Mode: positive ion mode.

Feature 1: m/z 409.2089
**+++ [above 40% of base peak]** 136.0760 [C8H10NO+], 182.0815 [C9H12NO3+], 182.1292 [C9H16N3O+], 183.1132 [C9H15N2O2+], 188.0708 [C11H10NO2+], 200.1396 [C9H18N3O2+]
**++ [10-40%]** 72.0811 [C4H10N+], 83.0606 [C4H7N2+], 84.0445 [C4H6NO+], 138.0917 [C8H12NO+], 155.1179 [C8H15N2O+], 165.0547 [C9H9O3+], 205.0973 [C11H13N2O2+], 210.1240 [C10H16N3O2+], 228.1341 [C10H18N3O3+], 391.1976 [C19H27N4O5+ loss of H2O]
**+ [below 10%]** 50.9108, 101.0710 [C4H9N2O+], 119.0495 [C8H7O+], 120.0810 [C8H10N+], 123.0440, 129.0661 [C5H9N2O2+], 137.0793, 146.0603 [C9H8NO+], 183.0847, 184.1165, 189.0740, 201.1438, 211.1077 [C10H15N2O3+], 227.8754, 277.9780, 328.3026, 392.2002
-> Likely Gln-Val-Tyr, CC(C)C(NC(=O)C(N)CCC(N)=O)C(=O)NC(Cc1ccc(O)cc1)C(=O)O or a close isomer (C19H28N4O6, [M+H]+). Estimated probability 0.73. Retention time: 1.1 min.
Ranked candidates for C19H28N4O6 [M+H]+: 73% Gln-Val-Tyr, CC(C)C(NC(=O)C(N)CCC(N)=O)C(=O)NC(Cc1ccc(O)cc1)C(=O)O; 27% something else

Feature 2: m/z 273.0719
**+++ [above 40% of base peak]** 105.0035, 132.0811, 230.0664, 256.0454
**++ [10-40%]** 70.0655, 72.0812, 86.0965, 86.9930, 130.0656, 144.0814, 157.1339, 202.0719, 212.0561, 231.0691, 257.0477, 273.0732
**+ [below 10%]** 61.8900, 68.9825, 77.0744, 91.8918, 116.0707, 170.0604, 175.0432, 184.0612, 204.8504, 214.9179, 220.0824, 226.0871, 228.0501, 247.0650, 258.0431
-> Neutral losses: NH3 to 256.0454, HNCO to 230.0664. Low-mass fragments fit 116.0707 C5H10NO2+, 72.0812 C4H10N+, 70.0655 C4H8N+. Retention time: 1.1 min.

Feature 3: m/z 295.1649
**+++ [above 40% of base peak]** 86.0965 [C5H12N+]
**++ [10-40%]** 84.0445 [C4H6NO+], 120.0810 [C8H10N+], 166.0864 [C9H12NO2+], 231.1129 [C13H15N2O2+ loss of C2H8O2], 277.1181
**+ [below 10%]** 69.0702 [C5H9+], 87.0999, 102.0550, 121.0845, 136.0760, 165.0551, 167.0895, 182.0815 [C9H12NO3+], 186.0915, 232.1169, 278.1214
-> [M+H]+ of C15H22N2O4; a weak lead is H-Leu-Tyr-OH, CC(C)CC(N)C(=O)NC(Cc1ccc(O)cc1)C(=O)O or something close to it. Likely class: Carboxylic acids and derivatives. Estimated probability 0.55. Retention time: 1.2 min.
Ranked candidates for C15H22N2O4 [M+H]+: 55% H-Leu-Tyr-OH, CC(C)CC(N)C(=O)NC(Cc1ccc(O)cc1)C(=O)O; 11% Ile-Tyr, CCC(C)C(N)C(=O)NC(Cc1ccc(O)cc1)C(=O)O; 34% something else

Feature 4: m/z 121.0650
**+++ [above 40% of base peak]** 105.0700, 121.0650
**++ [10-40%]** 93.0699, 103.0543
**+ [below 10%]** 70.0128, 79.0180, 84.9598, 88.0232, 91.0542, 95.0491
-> The ion is C8H9O+. Retention time: 1.1 min.

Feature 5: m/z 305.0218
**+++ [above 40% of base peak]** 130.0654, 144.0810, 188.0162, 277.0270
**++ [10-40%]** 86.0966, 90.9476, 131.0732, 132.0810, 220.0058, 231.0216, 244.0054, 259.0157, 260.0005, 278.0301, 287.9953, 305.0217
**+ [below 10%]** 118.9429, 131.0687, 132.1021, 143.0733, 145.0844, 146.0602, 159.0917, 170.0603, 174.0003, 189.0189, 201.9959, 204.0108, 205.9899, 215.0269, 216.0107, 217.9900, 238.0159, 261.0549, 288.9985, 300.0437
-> Likely iron adduct ion: FeC12H13N2O4+. Estimated probability 0.71. Retention time: 1.1 min.

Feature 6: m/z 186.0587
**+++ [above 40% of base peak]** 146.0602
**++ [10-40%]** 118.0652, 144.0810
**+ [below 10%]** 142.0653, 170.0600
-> No confident match or formula. Retention time: 1.0 min.

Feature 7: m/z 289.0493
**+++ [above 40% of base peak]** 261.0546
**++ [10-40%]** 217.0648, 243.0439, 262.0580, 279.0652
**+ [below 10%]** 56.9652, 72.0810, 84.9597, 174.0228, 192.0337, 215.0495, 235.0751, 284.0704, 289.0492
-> Neutral losses: CO to 261.0546, CH2O2 to 243.0439. Retention time: 1.1 min.

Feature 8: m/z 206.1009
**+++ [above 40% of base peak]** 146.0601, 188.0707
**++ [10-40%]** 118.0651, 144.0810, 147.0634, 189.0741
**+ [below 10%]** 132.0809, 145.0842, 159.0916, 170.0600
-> Likely Tryptophan, NC(Cc1c[nH]c2ccccc12)C(=O)O (C11H12N2O2, [M+H]+). Likely class: Indoles and derivatives. The selected precursor is its M+1 isotope peak. Estimated probability 0.77. Retention time: 1.1 min.

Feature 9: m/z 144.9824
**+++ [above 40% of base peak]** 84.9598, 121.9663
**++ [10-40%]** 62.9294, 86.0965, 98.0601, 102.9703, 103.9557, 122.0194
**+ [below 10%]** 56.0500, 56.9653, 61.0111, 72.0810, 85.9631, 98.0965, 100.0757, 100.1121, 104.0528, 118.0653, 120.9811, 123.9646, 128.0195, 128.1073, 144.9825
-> Reads as inorganic or metal-containing ion. Estimated probability 0.80. Retention time: 1.2 min.

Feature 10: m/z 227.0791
**+++ [above 40% of base peak]** 96.0056 [C2H3NNaO2+], 116.0707 [C5H10NO2+], 227.0791 [C11H12N2NaO2+ precursor]
**++ [10-40%]** 86.0965, 182.0579 [C10H9NNaO+ loss of CH3NO], 210.0527 [C11H9NNaO2+ loss of NH3]
**+ [below 10%]** 70.0654 [C4H8N+], 183.0612, 211.0561
-> Tentatively Tryptophan, NC(Cc1c[nH]c2ccccc12)C(=O)O (C11H12N2O2, [M+Na]+). Estimated probability 0.56. Retention time: 1.1 min.
Ranked candidates for C11H12N2O2 [M+Na]+: 56% Tryptophan, NC(Cc1c[nH]c2ccccc12)C(=O)O; 44% something else

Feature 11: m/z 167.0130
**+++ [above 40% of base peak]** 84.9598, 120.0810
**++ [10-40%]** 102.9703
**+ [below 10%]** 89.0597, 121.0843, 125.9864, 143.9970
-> Likely calcium adduct ion: CaC5H7N2O2+. Estimated probability 0.86. Retention time: 1.0 min.

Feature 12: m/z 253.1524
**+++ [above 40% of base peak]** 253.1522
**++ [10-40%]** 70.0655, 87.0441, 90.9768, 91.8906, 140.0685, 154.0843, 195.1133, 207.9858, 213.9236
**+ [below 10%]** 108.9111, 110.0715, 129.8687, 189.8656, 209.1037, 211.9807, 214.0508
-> The ion is C11H22N2NaO3+. A better scan would help confirm this. Retention time: 1.2 min.

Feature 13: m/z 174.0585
**+++ [above 40% of base peak]** 56.0500 [C3H6N+], 61.0111 [C2H5S+], 104.0529 [C4H10NS+ loss of C3H2O2]
**++ [10-40%]** 72.0811 [C4H10N+], 98.0601 [C5H8NO+ loss of C2H4OS], 125.0028, 129.0912
**+ [below 10%]** 57.0533, 57.0704 [C4H9+], 70.0655, 86.0965, 87.0441, 105.0564, 106.9921, 112.0758, 114.0916 [C6H12NO+ loss of COS], 116.0706, 126.9557, 130.0654, 131.1182, 132.9030, 146.0638 [C6H12NOS+ loss of CO], 148.9773, 158.0030
-> Likely N-acetyl-dl-methionine, CSCCC(NC(C)=O)C(=O)O (C7H13NO3S, [M+H-H2O]+). Likely class: Carboxylic acids and derivatives. Estimated probability 0.72. Retention time: 1.2 min.
Ranked candidates for C7H13NO3S [M+H-H2O]+: 72% N-acetyl-dl-methionine, CSCCC(NC(C)=O)C(=O)O; 28% something else

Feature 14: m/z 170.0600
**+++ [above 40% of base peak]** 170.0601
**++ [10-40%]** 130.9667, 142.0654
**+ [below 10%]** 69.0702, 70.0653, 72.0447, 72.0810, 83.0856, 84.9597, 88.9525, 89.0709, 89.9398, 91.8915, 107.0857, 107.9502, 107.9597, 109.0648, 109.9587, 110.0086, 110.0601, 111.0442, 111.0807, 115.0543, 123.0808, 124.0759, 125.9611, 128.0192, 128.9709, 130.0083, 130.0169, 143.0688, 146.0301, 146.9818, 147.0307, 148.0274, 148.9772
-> Likely formula C11H7NO ([M+H]+, ion C11H8NO+). Retention time: 1.1 min.

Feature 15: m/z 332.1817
**+++ [above 40% of base peak]** 86.0965 [C5H12N+], 187.1080 [C8H15N2O3+]
**++ [10-40%]** 72.0810 [C4H10N+], 215.1026 [C9H15N2O4+]
**+ [below 10%]** 70.0654 [C4H8N+], 73.0844, 84.0444, 84.0808, 87.0998, 88.0392, 102.0550 [C4H8NO2+], 106.0500, 116.0706, 118.0864 [C5H12NO2+], 127.0867 [C6H11N2O+], 142.0863 [C7H12NO2+], 159.0917, 169.0974 [C8H13N2O2+], 170.0810, 173.0922 [C7H13N2O3+], 175.0866, 187.1445 [C9H19N2O2+], 188.1117, 199.1808 [C11H23N2O+], 201.0873, 221.0917, 227.1755, 243.1340
-> [M+H]+ of C14H25N3O6; a weak lead is Asp-Val-Val, CC(C)C(NC(=O)C(NC(=O)C(N)CC(=O)O)C(C)C)C(=O)O or something close to it. Likely class: Polypeptides. Estimated probability 0.62. Retention time: 1.0 min.
Ranked candidates for C14H25N3O6 [M+H]+: 62% Asp-Val-Val, CC(C)C(NC(=O)C(NC(=O)C(N)CC(=O)O)C(C)C)C(=O)O; 38% something else

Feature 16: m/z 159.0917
**+++ [above 40% of base peak]** 132.0810 [C9H10N+ loss of HCN], 159.0917 [C10H11N2+ precursor]
**++ [10-40%]** 72.0810, 113.9638, 118.0652 [C8H8N+ loss of C2H3N], 128.9509, 130.0654 [C9H8N+ loss of CH3N]
**+ [below 10%]** 55.9349, 56.9427, 72.9374, 88.9684, 90.9477, 106.9920, 107.9505, 114.0914, 115.0543, 117.0574, 118.0863, 125.9612, 131.0687, 131.9745, 133.0843, 135.9456, 141.9588, 142.0653 [C10H8N+ loss of NH3], 146.9615, 153.9559
-> Tentative composition C10H11N2+. Estimated probability 0.76. Retention time: 1.1 min.

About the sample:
Organism: Homo sapiens
Acquired on: Q Exactive
Preparation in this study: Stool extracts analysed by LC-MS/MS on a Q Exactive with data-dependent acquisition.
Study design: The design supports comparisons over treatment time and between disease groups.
Run details: clinical group: inflammatory bowel disease; material: feces; time: week 0
Study: Untargeted Metabolomics Samples UCSD
